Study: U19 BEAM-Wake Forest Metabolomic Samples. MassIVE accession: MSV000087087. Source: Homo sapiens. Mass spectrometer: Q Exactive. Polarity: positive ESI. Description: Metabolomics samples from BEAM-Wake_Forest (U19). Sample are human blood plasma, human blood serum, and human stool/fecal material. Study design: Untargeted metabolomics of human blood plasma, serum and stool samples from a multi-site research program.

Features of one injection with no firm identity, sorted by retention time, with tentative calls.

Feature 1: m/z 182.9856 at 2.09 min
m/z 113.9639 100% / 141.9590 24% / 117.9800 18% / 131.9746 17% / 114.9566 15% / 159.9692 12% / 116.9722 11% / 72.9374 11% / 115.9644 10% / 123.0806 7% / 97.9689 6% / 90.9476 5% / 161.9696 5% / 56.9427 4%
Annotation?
Likely inorganic or metal-containing ion. (p = 0.80)

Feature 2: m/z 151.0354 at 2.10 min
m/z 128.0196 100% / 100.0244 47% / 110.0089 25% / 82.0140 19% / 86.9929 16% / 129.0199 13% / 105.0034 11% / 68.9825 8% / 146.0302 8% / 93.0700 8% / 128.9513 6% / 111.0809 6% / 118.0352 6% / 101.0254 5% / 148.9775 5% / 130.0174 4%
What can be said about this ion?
Likely magnesium adduct ion: MgC5H7N2O2+. (p = 0.79)

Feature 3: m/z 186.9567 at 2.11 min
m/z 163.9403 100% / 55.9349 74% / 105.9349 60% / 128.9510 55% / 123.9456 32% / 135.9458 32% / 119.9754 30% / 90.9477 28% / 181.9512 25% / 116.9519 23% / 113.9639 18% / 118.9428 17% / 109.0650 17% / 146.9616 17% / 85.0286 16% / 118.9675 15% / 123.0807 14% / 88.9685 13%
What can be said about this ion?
Likely inorganic or metal-containing ion. (p = 0.80)

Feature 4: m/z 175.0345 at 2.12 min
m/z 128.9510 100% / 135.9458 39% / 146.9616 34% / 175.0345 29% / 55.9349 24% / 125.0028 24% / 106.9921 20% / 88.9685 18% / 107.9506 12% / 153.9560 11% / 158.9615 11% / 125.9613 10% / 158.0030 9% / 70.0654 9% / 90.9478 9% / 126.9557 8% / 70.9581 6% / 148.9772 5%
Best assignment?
Likely inorganic or metal-containing ion. (p = 0.80)

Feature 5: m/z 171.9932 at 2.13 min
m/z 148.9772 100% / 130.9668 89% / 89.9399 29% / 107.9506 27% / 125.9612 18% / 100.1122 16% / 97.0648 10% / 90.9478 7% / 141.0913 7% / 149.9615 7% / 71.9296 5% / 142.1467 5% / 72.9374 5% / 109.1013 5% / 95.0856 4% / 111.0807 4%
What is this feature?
Likely inorganic or metal-containing ion. (p = 0.80)

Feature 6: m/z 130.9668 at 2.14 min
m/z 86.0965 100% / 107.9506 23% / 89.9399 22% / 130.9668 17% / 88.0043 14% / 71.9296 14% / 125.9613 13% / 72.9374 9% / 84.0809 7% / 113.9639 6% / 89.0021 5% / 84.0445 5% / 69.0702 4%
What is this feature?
Likely iron adduct ion: FeC2H5NO2+. A better scan would help confirm this. (p = 0.95)

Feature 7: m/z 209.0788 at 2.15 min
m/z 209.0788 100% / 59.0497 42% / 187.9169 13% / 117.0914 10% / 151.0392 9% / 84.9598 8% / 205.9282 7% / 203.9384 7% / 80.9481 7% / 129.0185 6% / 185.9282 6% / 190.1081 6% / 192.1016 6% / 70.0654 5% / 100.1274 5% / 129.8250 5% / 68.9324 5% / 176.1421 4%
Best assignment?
Fragments with one fitting formula: 129.0185 C5H5O4+, 117.0914 C6H13O2+, 70.0654 C4H8N+, 59.0497 C3H7O+.

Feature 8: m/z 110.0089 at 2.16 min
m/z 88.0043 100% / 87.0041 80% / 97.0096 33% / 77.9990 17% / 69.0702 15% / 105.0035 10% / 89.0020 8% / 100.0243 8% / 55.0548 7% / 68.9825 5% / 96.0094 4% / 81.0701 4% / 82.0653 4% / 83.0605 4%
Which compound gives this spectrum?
Likely magnesium adduct ion: MgC3H4NO2+. A better scan would help confirm this. (p = 0.92)

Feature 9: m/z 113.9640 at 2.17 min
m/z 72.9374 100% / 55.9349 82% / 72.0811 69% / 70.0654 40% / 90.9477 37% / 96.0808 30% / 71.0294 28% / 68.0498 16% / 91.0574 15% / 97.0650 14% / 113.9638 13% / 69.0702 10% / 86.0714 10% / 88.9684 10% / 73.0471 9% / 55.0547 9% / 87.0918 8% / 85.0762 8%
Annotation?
Likely iron adduct ion: FeC2H4NO+. A better scan would help confirm this. (p = 0.95)

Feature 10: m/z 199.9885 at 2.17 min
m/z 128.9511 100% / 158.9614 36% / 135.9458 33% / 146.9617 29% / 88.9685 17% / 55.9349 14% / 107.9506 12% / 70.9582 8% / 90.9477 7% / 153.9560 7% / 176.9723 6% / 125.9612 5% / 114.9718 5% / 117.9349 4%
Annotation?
Likely inorganic or metal-containing ion. (p = 0.80)

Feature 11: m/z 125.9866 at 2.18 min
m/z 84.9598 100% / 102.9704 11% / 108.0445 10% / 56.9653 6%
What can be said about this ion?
Likely calcium adduct ion: CaC3H4NO2+. (p = 0.65)

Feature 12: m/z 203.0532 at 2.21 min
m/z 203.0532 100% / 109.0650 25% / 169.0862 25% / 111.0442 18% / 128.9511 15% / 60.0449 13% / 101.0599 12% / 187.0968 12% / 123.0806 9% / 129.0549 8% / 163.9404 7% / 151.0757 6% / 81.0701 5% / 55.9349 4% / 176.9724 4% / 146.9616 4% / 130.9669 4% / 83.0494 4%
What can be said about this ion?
Tentative composition C7H8N4NaO2+. Another ion of the same compound would help confirm this.

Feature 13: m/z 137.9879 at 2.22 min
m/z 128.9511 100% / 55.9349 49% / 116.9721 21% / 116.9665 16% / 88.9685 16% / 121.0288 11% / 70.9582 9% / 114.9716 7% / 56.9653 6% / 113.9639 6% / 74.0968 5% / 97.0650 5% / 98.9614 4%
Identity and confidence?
Likely inorganic or metal-containing ion. (p = 0.80)

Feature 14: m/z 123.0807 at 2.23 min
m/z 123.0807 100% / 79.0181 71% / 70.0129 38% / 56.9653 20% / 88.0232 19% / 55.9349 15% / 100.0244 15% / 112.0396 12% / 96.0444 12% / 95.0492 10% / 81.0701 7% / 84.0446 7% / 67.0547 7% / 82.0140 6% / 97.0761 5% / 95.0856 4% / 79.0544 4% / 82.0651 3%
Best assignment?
Likely formula C8H10O ([M+H]+, ion C8H11O+).

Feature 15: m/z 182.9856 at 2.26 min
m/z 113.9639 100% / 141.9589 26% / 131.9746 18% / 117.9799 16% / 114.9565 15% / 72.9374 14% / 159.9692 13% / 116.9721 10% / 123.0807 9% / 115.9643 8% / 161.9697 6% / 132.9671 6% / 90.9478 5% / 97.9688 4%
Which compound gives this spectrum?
Likely inorganic or metal-containing ion. (p = 0.80)
